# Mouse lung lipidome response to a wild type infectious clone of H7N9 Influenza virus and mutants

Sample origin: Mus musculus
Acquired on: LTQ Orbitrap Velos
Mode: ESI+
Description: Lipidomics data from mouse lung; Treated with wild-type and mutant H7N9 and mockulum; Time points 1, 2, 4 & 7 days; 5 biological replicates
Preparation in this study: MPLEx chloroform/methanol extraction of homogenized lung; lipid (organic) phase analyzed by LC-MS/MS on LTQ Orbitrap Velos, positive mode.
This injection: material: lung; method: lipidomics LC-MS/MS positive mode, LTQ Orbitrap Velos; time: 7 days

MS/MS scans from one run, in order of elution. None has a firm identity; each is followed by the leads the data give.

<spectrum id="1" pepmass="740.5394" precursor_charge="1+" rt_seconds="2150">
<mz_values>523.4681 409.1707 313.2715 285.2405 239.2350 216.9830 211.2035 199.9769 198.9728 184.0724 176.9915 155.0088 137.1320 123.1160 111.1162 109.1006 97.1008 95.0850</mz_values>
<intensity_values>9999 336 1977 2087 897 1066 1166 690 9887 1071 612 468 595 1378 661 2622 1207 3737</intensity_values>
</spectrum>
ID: Tentative composition C38H79NO10P+.
Fragment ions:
- 95.0850 C7H11+
- 97.1008 C7H13+
- 109.1006 C8H13+
- 111.1162 C8H15+
- 123.1160 C9H15+
- 137.1320 C10H17+
- 155.0088 C3H8O5P+
- 184.0724 C5H15NO4P+
- 211.2035 C14H27O+
- 239.2350 C16H31O+
- 285.2405 C17H33O3+
- 313.2715 C19H37O3+
- 523.4681 C33H63O4+

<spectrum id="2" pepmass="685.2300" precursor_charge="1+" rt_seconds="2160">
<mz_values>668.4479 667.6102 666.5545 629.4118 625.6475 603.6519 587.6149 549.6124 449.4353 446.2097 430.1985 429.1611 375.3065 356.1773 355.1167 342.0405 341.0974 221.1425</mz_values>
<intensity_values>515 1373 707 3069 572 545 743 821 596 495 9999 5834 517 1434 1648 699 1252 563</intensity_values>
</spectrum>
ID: Reads as siloxane background ion. A better scan would help confirm this.

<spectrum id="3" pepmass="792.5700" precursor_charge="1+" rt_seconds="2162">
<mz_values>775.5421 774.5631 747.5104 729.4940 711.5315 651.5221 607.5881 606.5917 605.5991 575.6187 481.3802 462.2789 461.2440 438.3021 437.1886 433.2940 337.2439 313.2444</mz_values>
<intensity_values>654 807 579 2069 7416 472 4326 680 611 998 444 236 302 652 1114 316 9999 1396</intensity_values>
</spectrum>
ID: Tentative composition C42H83NO10P+.
Fragment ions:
- 481.3802 C29H54O3P+
- 711.5315 C41H76O7P+
- 747.5104 C40H76O10P+
- 774.5631 C42H81NO9P+
- 775.5421 C42H80O10P+
